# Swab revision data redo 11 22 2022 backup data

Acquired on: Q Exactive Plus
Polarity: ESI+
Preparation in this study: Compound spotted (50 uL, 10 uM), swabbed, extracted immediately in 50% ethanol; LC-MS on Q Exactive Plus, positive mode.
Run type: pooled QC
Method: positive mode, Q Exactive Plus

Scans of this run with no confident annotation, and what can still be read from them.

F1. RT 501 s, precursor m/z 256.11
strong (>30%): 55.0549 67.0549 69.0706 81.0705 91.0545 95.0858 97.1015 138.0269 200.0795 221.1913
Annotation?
Low-mass fragments fit 97.1015 C7H13+, 95.0858 C7H11+, 91.0545 C7H7+, 81.0705 C6H9+, 69.0706 C5H9+, 67.0549 C5H7+, 55.0549 C4H7+. Often a marker: 91.0545 (benzyl or tropylium); isomers are possible.

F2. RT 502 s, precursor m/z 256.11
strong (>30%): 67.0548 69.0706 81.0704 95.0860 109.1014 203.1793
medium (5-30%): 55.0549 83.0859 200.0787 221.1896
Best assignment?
Low-mass fragments fit 109.1014 C8H13+, 95.0860 C7H11+, 83.0859 C6H11+, 81.0704 C6H9+, 69.0706 C5H9+, 67.0548 C5H7+, 55.0549 C4H7+.

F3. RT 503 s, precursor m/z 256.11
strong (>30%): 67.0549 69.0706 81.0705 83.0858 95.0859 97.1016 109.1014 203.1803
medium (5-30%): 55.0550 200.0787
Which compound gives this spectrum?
Low-mass fragments fit 109.1014 C8H13+, 97.1016 C7H13+, 95.0859 C7H11+, 83.0858 C6H11+, 81.0705 C6H9+, 69.0706 C5H9+, 67.0549 C5H7+, 55.0550 C4H7+.

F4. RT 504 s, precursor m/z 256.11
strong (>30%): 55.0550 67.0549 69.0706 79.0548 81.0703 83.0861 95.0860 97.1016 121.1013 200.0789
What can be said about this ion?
Low-mass fragments fit 121.1013 C9H13+, 97.1016 C7H13+, 95.0860 C7H11+, 83.0861 C6H11+, 81.0703 C6H9+, 79.0548 C6H7+, 69.0706 C5H9+, 67.0549 C5H7+, 55.0550 C4H7+.

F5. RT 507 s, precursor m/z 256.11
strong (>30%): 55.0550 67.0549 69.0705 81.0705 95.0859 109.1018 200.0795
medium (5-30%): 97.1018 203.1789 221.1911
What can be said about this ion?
Low-mass fragments fit 109.1018 C8H13+, 97.1018 C7H13+, 95.0859 C7H11+, 81.0705 C6H9+, 69.0705 C5H9+, 67.0549 C5H7+, 55.0550 C4H7+.

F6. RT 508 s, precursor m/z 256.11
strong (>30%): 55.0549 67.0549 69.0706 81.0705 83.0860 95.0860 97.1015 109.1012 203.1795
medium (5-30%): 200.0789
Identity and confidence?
Low-mass fragments fit 109.1012 C8H13+, 97.1015 C7H13+, 95.0860 C7H11+, 83.0860 C6H11+, 81.0705 C6H9+, 69.0706 C5H9+, 67.0549 C5H7+, 55.0549 C4H7+.

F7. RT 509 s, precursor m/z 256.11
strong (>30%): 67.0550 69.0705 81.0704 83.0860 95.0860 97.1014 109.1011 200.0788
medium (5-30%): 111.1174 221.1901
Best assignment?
Low-mass fragments fit 111.1174 C8H15+, 109.1011 C8H13+, 97.1014 C7H13+, 95.0860 C7H11+, 83.0860 C6H11+, 81.0704 C6H9+, 69.0705 C5H9+, 67.0550 C5H7+.

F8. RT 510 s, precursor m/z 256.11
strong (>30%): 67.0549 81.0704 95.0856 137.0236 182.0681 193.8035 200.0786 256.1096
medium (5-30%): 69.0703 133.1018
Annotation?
Low-mass fragments fit 133.1018 C10H13+, 95.0856 C7H11+, 81.0704 C6H9+, 69.0703 C5H9+, 67.0549 C5H7+.

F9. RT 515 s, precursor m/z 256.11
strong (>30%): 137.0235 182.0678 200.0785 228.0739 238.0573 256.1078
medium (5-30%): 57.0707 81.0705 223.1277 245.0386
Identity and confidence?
Low-mass fragments fit 81.0705 C6H9+, 57.0707 C4H9+.

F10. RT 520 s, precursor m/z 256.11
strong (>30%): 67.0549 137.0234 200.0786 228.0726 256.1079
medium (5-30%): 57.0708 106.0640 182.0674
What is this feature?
Low-mass fragments fit 67.0549 C5H7+, 57.0708 C4H9+.

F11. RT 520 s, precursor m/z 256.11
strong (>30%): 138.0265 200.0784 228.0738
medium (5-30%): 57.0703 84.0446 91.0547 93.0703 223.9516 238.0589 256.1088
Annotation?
Low-mass fragments fit 93.0703 C7H9+, 91.0547 C7H7+, 84.0446 C4H6NO+, 57.0703 C4H9+. Often a marker: 91.0547 (benzyl or tropylium), 84.0446 (glutamate or glutamine fragment); isomers are possible.

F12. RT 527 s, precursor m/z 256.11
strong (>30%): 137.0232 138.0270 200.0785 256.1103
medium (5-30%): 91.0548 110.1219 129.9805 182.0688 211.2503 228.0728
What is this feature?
Low-mass fragments fit 91.0548 C7H7+. Often a marker: 91.0548 (benzyl or tropylium); isomers are possible.

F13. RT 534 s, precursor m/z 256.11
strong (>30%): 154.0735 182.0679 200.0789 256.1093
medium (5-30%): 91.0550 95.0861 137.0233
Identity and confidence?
Low-mass fragments fit 95.0861 C7H11+, 91.0550 C7H7+. Often a marker: 91.0550 (benzyl or tropylium); isomers are possible.

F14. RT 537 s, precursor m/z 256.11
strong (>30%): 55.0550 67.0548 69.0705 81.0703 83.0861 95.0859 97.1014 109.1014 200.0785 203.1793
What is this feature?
Low-mass fragments fit 109.1014 C8H13+, 97.1014 C7H13+, 95.0859 C7H11+, 83.0861 C6H11+, 81.0703 C6H9+, 69.0705 C5H9+, 67.0548 C5H7+, 55.0550 C4H7+.

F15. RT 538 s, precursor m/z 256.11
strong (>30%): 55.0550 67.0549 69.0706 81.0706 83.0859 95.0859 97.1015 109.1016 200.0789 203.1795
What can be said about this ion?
Low-mass fragments fit 109.1016 C8H13+, 97.1015 C7H13+, 95.0859 C7H11+, 83.0859 C6H11+, 81.0706 C6H9+, 69.0706 C5H9+, 67.0549 C5H7+, 55.0550 C4H7+.

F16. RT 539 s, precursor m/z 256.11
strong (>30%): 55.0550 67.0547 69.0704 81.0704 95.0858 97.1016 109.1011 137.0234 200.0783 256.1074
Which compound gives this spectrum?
Low-mass fragments fit 109.1011 C8H13+, 97.1016 C7H13+, 95.0858 C7H11+, 81.0704 C6H9+, 69.0704 C5H9+, 67.0547 C5H7+, 55.0550 C4H7+.

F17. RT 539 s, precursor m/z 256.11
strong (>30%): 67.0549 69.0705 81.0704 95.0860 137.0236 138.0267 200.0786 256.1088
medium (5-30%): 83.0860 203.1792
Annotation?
Low-mass fragments fit 95.0860 C7H11+, 83.0860 C6H11+, 81.0704 C6H9+, 69.0705 C5H9+, 67.0549 C5H7+.

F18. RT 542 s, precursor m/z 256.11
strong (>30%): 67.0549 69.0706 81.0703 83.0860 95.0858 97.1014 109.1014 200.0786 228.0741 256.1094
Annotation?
Low-mass fragments fit 109.1014 C8H13+, 97.1014 C7H13+, 95.0858 C7H11+, 83.0860 C6H11+, 81.0703 C6H9+, 69.0706 C5H9+, 67.0549 C5H7+.

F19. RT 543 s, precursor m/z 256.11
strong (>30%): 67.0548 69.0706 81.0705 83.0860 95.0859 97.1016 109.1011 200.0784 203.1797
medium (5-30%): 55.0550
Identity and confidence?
Low-mass fragments fit 109.1011 C8H13+, 97.1016 C7H13+, 95.0859 C7H11+, 83.0860 C6H11+, 81.0705 C6H9+, 69.0706 C5H9+, 67.0548 C5H7+, 55.0550 C4H7+.

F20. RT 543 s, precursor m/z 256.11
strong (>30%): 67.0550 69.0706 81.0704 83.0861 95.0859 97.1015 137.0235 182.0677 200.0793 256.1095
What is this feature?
Low-mass fragments fit 97.1015 C7H13+, 95.0859 C7H11+, 83.0861 C6H11+, 81.0704 C6H9+, 69.0706 C5H9+, 67.0550 C5H7+.

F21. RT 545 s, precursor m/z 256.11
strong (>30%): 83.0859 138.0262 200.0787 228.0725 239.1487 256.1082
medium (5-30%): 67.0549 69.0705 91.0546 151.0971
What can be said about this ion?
Low-mass fragments fit 91.0546 C7H7+, 83.0859 C6H11+, 69.0705 C5H9+, 67.0549 C5H7+. Often a marker: 91.0546 (benzyl or tropylium); isomers are possible.

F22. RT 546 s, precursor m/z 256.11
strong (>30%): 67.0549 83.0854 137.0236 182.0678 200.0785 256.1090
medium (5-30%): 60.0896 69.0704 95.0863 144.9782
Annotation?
Low-mass fragments fit 95.0863 C7H11+, 83.0854 C6H11+, 69.0704 C5H9+, 67.0549 C5H7+.

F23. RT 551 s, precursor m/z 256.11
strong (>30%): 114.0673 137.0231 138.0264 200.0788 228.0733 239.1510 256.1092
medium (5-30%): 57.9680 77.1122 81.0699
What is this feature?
Low-mass fragments fit 81.0699 C6H9+.

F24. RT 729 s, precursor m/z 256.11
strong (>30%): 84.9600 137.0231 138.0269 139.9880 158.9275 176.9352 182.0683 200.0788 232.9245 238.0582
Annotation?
No confident match or formula.

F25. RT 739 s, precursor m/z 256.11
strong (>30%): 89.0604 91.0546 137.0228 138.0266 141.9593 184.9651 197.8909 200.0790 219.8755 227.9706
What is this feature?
Reads as inorganic or metal-containing ion. This scan alone may not settle the call. Confidence 0.75.

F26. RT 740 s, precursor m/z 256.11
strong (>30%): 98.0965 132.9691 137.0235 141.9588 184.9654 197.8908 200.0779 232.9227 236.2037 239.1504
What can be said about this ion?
Reads as inorganic or metal-containing ion. This scan alone may not settle the call. Confidence 0.72.

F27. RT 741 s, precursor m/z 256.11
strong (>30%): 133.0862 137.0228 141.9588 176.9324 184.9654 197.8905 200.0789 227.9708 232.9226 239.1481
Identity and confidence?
Reads as inorganic or metal-containing ion. This scan alone may not settle the call. Confidence 0.73.

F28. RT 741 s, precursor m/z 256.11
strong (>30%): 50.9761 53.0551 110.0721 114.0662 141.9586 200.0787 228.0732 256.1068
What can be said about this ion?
Reads as inorganic or metal-containing ion. This scan alone may not settle the call. Confidence 0.73.
